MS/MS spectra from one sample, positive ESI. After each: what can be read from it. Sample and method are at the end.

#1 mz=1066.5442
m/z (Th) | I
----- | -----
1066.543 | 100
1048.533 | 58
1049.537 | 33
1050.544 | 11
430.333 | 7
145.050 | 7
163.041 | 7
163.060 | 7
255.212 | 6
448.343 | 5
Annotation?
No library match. Formula: undetermined. Neutral losses: H2O to 1048.533. Fragments with one fitting formula: 163.060 C6H11O5+, 145.050 C6H9O4+. Eluted at 3.9 min.

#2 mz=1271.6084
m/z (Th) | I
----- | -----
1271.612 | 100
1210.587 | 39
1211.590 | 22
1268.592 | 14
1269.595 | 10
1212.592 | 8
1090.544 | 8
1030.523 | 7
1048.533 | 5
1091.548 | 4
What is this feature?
C58H96NO29+; most likely C58H95NO29 as [M+H]+. No structure assigned. Likely class: Steroids and steroid derivatives. What was isolated is the M+1 isotope of that ion. Confidence 0.83. Eluted at 3.9 min.

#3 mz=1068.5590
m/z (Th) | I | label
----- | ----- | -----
1050.549 | 100 | C50H84NO22+ (loss of H2O)
1032.538 | 77 | C50H82NO21+ (loss of 2 H2O)
1051.551 | 60 | C50H85NO22+•
1033.540 | 47 | C50H83NO21+•
273.222 | 19 | C19H29O+
1052.553 | 18 | 
432.349 | 18 | C27H46NO3+
1034.540 | 16 | 
255.210 | 16 | C19H27+
163.060 | 14 | C6H11O5+
Best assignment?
Tentative composition C50H86NO23+. Confidence 0.50. Eluted at 4.0 min.

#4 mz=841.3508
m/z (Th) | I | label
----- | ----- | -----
627.246 | 100 | 
628.248 | 50 | C31H38N3O11+
659.272 | 41 | 
474.167 | 35 | C26H24N3O6+
325.120 | 23 | C21H15N3O+•
163.039 | 22 | C9H7O3+
303.136 | 21 | C19H17N3O+•
522.225 | 20 | 
462.167 | 17 | 
204.065 | 16 | C11H10NO3+
Best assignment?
Tentative composition C41H53N4O15+. This scan alone may not settle the call. Confidence 0.69. Eluted at 4.1 min.
Ranked candidates for C41H52N4O15 [M+H]+: COC(=O)C1C(=O)c2c([nH]c(Cc3[nH]c(C=O)c(C)c3CCOC3OC(CO)C(O)C(O)C3O)c2C)C1c1[nH]c(CC2NC(=O)C(C(O)CO)=C2C)c(C)c1CCC(=O)O, p=0.17 | none of these, p=0.83

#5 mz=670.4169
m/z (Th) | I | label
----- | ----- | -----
592.385 | 100 | C33H54NO8+ (loss of C2H6O3)
652.405 | 66 | C35H58NO10+ (loss of H2O)
593.388 | 37 | 
653.409 | 27 | 
255.210 | 26 | C19H27+
574.375 | 25 | C33H52NO7+ (loss of C2H8O4)
545.347 | 18 | C32H49O7+ (loss of C3H11NO4)
435.274 | 15 | C25H39O6+
634.393 | 12 | C35H56NO9+ (loss of 2 H2O)
575.377 | 10 | 
What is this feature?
Tentative composition C35H60NO11+. This ion alone may not settle the call. Confidence 0.75. Eluted at 4.1 min.

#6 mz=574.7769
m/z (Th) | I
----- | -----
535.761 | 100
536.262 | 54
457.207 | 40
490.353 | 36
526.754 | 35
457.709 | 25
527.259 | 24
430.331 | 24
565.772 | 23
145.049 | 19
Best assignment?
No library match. Formula: undetermined. Eluted at 4.1 min.

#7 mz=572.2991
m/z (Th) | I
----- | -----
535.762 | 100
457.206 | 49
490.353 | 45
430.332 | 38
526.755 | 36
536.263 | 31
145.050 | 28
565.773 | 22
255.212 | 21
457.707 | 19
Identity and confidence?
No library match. Formula: undetermined. Eluted at 4.1 min.

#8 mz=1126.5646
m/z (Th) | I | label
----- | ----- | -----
1108.552 | 100 | C49H78N11O18+ (loss of H2O)
1109.558 | 72 | C49H79N11O18+•
1048.532 | 48 | C47H74N11O16+ (loss of C2H6O3)
1049.532 | 31 | C44H77N10O19+ (loss of C5H3N)
1124.548 | 29 | 
1106.530 | 19 | 
1110.569 | 17 | 
1046.520 | 16 | 
1107.536 | 13 | 
652.405 | 12 | 
What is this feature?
C49H80N11O19+; most likely C49H79N11O19 as [M+H]+. No structure assigned. Likely class: Peptidomimetics. Confidence 0.74. Eluted at 4.1 min.
Ranked candidates for C49H79N11O19 [M+H]+: Empedopeptin, CCCCCCCCCCCC1CC(=O)N2CCCC2C(=O)NC(CO)C(=O)N2CCCC2C(=O)NC(CCCNC(=N)N)C(=O)NC(C(O)C(=O)O)C(=O)NC(CO)C(=O)N2CCC(O)C2C(=O)NC(C(O)C(=O)O)C(=O)O1, p=0.39 | Tripropeptin A, CC(C)CCCCCCCC1CC(=O)NC(C(C)O)C(=O)N2CCCC2C(=O)N2CCCC2C(=O)NC(CCCNC(=N)N)C(=O)NC(C(O)C(=O)O)C(=O)NC(CO)C(=O)N2CCC(O)C2C(=O)NC(C(O)C(=O)O)C(=O)O1, p=0.20 | none of these, p=0.41

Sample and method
Source given for the study: food metagenome
Mass spectrometer: maXis
Material: food and beverage
Method: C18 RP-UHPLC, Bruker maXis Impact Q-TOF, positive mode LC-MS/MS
Extract: ethanol
Dataset: Global Foodomics dataset 3500
Accession: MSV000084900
